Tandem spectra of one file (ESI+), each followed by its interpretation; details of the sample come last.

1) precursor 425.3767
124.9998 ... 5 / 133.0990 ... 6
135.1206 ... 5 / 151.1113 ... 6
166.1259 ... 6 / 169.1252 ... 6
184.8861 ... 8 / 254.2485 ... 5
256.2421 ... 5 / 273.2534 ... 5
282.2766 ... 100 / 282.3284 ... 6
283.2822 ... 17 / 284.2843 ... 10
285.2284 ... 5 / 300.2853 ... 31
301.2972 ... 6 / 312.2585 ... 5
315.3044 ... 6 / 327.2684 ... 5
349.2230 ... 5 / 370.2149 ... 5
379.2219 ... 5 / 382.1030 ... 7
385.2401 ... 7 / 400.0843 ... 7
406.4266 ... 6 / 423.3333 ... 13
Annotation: C25H49N2O3+; most likely C25H48N2O3 as [M+H]+. No structure assigned. This scan alone may not settle the call. (p = 0.72). Elutes at 12.7 min.
Peak formulas, by exact mass: 133.0990 = C10H13+ | 151.1113 = C10H15O+ | 254.2485 = C16H32NO+ | 273.2534 = C15H33N2O2+ | 282.2766 = C18H36NO+ | 315.3044 = C23H39+

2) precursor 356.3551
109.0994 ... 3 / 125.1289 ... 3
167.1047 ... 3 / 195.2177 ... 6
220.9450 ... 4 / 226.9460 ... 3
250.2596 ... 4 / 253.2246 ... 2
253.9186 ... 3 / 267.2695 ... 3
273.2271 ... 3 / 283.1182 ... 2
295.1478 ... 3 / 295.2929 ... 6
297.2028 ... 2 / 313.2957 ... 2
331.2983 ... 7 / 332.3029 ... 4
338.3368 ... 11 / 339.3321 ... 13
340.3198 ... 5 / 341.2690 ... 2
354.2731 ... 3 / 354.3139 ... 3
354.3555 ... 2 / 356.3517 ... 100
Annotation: Best ion formula, uncertain: C22H46NO2+. Elutes at 12.8 min.

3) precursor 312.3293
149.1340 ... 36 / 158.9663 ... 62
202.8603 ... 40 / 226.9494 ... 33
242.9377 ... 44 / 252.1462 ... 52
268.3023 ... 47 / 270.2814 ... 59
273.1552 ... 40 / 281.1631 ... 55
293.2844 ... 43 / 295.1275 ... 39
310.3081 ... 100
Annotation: Best ion formula, uncertain: C20H42NO+. This scan alone may not settle the call. Elutes at 12.9 min.

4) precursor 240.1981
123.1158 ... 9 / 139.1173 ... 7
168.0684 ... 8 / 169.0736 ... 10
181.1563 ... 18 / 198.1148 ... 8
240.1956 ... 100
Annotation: Best ion formula, uncertain: C14H26NO2+. This scan alone may not settle the call. Elutes at 13.1 min.

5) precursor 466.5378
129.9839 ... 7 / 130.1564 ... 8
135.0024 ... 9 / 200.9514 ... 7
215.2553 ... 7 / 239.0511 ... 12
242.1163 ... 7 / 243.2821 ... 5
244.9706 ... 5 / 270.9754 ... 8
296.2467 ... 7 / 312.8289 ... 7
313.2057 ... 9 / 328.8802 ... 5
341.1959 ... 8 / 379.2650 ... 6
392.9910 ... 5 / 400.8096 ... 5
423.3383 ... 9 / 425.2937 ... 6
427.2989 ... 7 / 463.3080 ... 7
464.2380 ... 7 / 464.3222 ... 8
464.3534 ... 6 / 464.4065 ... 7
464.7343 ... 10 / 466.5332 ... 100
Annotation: Best ion formula, uncertain: C32H68N+. This scan alone may not settle the call. Elutes at 13.1 min.

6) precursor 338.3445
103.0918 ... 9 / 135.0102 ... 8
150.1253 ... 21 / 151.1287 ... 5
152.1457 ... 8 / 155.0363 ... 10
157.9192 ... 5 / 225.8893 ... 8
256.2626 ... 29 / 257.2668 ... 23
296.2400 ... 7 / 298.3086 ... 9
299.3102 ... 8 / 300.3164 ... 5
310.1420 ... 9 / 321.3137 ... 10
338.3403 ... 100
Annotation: Best ion formula, uncertain: C22H44NO+. This scan alone may not settle the call. Elutes at 13.1 min.

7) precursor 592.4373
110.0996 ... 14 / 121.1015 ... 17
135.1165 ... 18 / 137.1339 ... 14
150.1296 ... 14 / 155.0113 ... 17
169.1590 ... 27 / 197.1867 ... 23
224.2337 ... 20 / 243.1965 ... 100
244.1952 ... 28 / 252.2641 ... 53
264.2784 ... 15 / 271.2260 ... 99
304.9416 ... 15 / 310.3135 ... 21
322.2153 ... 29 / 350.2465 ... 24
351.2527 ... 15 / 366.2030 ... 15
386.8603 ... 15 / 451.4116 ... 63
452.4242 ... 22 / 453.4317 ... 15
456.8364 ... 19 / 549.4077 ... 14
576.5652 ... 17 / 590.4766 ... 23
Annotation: Best ion formula, uncertain: C31H63NO7P+. (p = 0.54). Elutes at 13.2 min.
Peak formulas, by exact mass: 121.1015 = C9H13+ | 135.1165 = C10H15+ | 137.1339 = C10H17+ | 169.1590 = C11H21O+ | 243.1965 = C14H27O3+ | 271.2260 = C16H31O3+ | 350.2465 = C17H37NO4P+ | 366.2030 = C16H33NO6P+ | 451.4116 = C29H55O3+ | 453.4317 = C29H57O3+

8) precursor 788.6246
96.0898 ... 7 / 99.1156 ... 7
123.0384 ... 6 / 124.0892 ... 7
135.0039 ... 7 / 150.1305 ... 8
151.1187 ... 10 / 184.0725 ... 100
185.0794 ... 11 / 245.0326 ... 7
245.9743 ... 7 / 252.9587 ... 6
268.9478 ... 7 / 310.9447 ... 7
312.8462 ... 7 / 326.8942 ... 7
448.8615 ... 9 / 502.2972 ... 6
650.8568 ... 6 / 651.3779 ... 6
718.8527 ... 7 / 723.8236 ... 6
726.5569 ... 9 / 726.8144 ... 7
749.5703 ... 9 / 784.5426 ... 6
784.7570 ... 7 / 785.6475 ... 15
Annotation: Probably PC 36:1, C44H86NO8P, as [M+H]+. (p = 0.74). Elutes at 13.2 min.
Peak formulas, by exact mass: 99.1156 = C7H15+ | 184.0725 = C5H15NO4P+ | 185.0794 = C9H13O4+

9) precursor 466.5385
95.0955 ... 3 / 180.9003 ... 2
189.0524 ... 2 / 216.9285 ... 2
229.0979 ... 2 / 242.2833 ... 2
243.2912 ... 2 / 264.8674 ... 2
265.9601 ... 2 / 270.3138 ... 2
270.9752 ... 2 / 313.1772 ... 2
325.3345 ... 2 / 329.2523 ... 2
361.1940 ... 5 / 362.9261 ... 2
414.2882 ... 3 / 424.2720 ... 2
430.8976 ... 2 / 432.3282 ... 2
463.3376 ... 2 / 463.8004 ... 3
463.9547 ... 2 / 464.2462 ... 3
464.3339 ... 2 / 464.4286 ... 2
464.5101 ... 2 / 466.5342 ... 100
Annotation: Best ion formula, uncertain: C32H68N+. This scan alone may not settle the call. Elutes at 13.2 min.

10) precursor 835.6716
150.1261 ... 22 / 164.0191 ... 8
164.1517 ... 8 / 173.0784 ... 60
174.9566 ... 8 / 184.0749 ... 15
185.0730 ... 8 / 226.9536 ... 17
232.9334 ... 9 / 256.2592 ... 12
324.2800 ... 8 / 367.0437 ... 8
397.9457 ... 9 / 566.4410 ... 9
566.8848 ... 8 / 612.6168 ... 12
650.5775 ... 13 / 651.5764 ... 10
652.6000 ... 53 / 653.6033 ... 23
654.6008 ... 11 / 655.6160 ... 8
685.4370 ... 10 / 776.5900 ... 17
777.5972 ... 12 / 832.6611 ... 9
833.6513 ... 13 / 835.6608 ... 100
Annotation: Best ion formula, uncertain: C47H93N2NaO6P+. Another ion of the same compound would help confirm this. Elutes at 13.2 min.

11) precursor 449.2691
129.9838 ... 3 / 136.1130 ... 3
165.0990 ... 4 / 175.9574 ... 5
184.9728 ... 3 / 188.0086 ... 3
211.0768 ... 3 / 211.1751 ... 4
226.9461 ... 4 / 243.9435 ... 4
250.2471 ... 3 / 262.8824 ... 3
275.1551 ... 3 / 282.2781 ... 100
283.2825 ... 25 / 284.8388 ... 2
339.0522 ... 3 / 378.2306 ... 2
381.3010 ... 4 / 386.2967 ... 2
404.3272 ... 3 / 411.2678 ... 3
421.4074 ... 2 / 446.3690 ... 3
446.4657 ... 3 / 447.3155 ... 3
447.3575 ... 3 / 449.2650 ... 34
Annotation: Best ion formula, uncertain: C25H41N2OS2+. This scan alone may not settle the call. (p = 0.69). Elutes at 13.3 min.
Peak formulas, by exact mass: 282.2781 = C18H36NO+ | 449.2650 = C25H41N2OS2+ precursor
Structure candidates for C25H40N2OS2 [M+H]+, most likely first: CCCCCCCCCCCCCCCC(=O)NCCSc1nc2ccccc2s1 (in silico): 0.13 | none of these: 0.87

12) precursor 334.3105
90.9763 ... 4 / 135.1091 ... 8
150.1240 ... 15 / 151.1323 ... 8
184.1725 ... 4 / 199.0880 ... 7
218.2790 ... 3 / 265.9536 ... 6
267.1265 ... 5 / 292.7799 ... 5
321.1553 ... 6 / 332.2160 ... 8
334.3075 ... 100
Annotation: Best ion formula, uncertain: C20H41NNaO+. Another ion of the same compound would help confirm this. Elutes at 13.3 min.

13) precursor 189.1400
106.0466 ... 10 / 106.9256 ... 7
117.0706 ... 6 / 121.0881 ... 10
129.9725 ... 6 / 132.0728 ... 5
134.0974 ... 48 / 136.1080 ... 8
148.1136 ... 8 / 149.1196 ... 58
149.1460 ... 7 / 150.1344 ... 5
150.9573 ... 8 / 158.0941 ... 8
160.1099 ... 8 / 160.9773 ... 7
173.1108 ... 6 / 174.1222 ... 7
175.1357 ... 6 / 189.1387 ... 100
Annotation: Ion formula C12H17N2+; adduct and structure open. This scan alone may not settle the call. (p = 0.97). Elutes at 13.4 min.
Peak formulas, by exact mass: 117.0706 = C9H9+ loss of C3H8N2 | 134.0974 = C9H12N+ loss of C3H5N | 148.1136 = C10H14N+ loss of C2H3N | 160.1099 = C11H14N+ loss of CH3N | 189.1387 = C12H17N2+ precursor

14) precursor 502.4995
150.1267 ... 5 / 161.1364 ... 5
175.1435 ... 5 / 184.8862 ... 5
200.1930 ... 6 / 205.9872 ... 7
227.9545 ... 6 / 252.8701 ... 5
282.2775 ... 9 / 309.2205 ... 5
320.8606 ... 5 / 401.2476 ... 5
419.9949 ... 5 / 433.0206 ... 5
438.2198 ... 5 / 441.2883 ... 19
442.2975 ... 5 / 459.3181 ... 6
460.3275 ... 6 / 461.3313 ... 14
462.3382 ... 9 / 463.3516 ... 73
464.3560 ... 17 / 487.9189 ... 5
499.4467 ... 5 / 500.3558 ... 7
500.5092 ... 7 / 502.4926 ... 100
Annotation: Best ion formula, uncertain: C32H65NNaO+. Another ion of the same compound would help confirm this. Some main peaks are unassigned, so the spectrum may be mixed. Elutes at 13.6 min.

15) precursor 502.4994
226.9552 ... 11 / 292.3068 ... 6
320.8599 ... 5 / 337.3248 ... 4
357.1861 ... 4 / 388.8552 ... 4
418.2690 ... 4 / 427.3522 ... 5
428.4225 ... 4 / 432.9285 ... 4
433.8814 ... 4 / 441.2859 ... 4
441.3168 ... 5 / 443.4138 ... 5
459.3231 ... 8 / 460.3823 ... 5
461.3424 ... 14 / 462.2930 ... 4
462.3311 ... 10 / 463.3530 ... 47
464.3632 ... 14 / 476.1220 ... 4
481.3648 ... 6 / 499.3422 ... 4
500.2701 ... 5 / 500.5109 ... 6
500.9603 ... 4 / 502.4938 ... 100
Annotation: Best ion formula, uncertain: C32H65NNaO+. Another ion of the same compound would help confirm this. Elutes at 13.6 min.

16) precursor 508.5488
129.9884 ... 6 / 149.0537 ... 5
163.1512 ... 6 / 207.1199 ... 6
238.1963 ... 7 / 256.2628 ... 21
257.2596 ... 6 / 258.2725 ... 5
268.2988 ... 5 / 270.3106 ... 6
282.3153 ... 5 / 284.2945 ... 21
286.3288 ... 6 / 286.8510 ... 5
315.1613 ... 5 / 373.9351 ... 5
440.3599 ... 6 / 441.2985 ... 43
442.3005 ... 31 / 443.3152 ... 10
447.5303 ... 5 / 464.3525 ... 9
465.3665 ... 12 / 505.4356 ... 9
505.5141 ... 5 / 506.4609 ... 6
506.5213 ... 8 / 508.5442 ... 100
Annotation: Best ion formula, uncertain: C34H70NO+. This scan alone may not settle the call. Elutes at 13.6 min.

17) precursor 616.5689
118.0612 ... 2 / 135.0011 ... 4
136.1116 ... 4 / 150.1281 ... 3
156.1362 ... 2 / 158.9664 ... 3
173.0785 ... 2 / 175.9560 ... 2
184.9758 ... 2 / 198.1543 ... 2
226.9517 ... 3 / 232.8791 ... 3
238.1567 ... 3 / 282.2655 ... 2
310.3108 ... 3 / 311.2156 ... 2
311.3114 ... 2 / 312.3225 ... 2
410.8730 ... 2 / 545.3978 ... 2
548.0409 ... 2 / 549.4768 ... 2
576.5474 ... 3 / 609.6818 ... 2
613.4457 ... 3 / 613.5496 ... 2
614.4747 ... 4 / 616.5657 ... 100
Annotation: Best ion formula, uncertain: C38H75NNaO3+. Another ion of the same compound would help confirm this. Elutes at 13.7 min.

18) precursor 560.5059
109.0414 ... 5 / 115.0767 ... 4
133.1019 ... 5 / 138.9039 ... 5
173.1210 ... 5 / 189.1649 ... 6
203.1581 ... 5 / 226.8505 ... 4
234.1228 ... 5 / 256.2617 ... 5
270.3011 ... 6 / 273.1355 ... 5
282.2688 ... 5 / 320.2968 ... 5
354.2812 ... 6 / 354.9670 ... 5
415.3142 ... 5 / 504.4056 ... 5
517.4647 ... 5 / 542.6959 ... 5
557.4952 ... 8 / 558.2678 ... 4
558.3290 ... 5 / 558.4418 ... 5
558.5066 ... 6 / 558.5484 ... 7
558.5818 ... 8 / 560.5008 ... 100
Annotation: Ion formula C34H67NNaO3+; adduct and structure open. Another ion of the same compound would help confirm this. Elutes at 13.7 min.

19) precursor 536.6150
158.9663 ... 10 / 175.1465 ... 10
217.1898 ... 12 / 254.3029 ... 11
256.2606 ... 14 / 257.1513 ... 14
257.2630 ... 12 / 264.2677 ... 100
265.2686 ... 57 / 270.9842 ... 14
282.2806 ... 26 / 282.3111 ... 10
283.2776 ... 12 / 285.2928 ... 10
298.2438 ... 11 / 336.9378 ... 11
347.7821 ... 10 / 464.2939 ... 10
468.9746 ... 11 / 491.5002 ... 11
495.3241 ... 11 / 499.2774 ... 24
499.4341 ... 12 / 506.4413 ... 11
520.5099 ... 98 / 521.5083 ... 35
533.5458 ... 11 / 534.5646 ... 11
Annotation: Best ion formula, uncertain: C37H78N+. Some main peaks are unassigned, so the spectrum may be mixed. Elutes at 13.8 min.

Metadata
Organism or sample type: Veillonella sp. 6127
Instrument: maXis
Preparation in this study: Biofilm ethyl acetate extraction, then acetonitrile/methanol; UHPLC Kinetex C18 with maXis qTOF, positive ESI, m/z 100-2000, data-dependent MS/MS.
Run details: material: biofilm extract
Project: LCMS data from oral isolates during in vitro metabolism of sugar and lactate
